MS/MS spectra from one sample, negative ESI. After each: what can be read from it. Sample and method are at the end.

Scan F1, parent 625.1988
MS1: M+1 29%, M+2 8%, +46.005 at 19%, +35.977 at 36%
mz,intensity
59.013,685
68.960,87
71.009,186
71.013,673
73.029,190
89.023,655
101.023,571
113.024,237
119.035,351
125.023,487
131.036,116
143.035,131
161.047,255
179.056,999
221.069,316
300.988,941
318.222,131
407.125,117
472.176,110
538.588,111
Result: Ion formula probably C25H37O18-. Retention 1.5 min. Energy setting: 40.
Annotated peaks: 59.013 C2H3O2-; 71.013 C3H3O2-; 73.029 C3H5O2-; 89.023 C3H5O3-; 101.023 C4H5O3-; 113.024 C5H5O3-; 125.023 C6H5O3-; 179.056 C6H11O6-; 300.988 C3H9O16-
Structure candidates for C25H38O18 [M-H]-, most likely first: 14% COc1cc(O)ccc1OC1OC(COC2OC(COC3OC(CO)C(O)C(O)C3O)C(O)C(O)C2O)C(O)C(O)C1O; 9% COc1cc(OC2OC(COC3OC(COC4OC(CO)C(O)C(O)C4O)C(O)C(O)C3O)C(O)C(O)C2O)ccc1O; 3% COc1ccc(OC2OC(COC3OC(COC4OC(CO)C(O)C(O)C4O)C(O)C(O)C3O)C(O)C(O)C2O)cc1O; 74% not listed

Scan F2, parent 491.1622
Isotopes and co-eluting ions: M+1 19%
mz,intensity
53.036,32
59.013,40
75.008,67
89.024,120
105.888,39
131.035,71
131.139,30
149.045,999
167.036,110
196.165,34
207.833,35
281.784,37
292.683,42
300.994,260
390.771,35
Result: Ion formula probably C17H31O16-. This scan alone may not settle the call. Retention 1.5 min. Energy setting: 40.
Annotated peaks: 59.013 C2H3O2-; 75.008 C2H3O3-; 89.024 C3H5O3-; 131.035 C5H7O4-; 149.045 C5H9O5-

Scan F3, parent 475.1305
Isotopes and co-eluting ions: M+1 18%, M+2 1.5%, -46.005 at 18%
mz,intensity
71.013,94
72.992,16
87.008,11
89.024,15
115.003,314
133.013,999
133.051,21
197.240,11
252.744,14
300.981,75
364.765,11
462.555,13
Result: Ion formula probably C16H27O16-. Retention 1.5 min. Energy setting: 40.
Annotated peaks: 71.013 C3H3O2-; 115.003 C4H3O4-; 133.013 C4H5O5-

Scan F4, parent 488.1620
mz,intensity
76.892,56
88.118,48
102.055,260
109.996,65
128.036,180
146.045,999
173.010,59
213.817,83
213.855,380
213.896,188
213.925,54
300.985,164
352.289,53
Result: Ion formula probably C17H30NO15-. Another ion of the same compound would help confirm this. Retention 1.5 min. Energy setting: 40.
Annotated peaks: 102.055 C4H8NO2-; 146.045 C5H8NO4-

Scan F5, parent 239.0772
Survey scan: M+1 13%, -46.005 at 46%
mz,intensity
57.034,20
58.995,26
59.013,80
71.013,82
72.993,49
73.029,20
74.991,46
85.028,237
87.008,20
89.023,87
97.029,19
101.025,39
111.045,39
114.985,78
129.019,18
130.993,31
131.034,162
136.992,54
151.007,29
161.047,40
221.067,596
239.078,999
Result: Neutral losses: C6H12O6 to 59.013. No formula scored well. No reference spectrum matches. Retention 1.5 min. Energy setting: 40.

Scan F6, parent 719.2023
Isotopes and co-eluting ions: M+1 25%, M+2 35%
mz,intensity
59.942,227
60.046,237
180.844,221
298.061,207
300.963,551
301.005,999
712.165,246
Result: Candidate ion formulas, none certain: C37H36ClN2O11- (65% of fragment height). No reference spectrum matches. Retention 1.6 min. Energy setting: 40.

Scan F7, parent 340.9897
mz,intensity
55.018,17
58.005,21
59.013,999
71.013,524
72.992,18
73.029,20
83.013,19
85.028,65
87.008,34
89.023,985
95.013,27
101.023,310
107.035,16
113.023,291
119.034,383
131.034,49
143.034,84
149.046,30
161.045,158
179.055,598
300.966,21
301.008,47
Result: No formula scored well. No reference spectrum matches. The spectrum may be mixed. Retention 1.5 min. Energy setting: 40.

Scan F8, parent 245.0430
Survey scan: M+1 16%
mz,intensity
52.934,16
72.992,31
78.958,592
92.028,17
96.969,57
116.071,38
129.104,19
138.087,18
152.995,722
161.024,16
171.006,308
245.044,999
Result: Candidate ion formulas, none certain: C6H14O8P- (75% of fragment height). Top candidate: [M-H]- of C6H15O8P. Under C6H14O8P-: fragments: 171.006 C3H8O6P-, 152.995 C3H6O5P-, 96.969 H2O4P-, 78.958 O3P-, 72.992 C2HO3-. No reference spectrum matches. Retention 1.5 min. Energy setting: 40.

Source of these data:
Sample origin: Triticum aestivum
MS platform: Thermo Q Exactive HF-X Orbitrap
Method: negative polarity, C18
Strain: Zhoumai 22
Material: grain
Extract: 80% methanol
This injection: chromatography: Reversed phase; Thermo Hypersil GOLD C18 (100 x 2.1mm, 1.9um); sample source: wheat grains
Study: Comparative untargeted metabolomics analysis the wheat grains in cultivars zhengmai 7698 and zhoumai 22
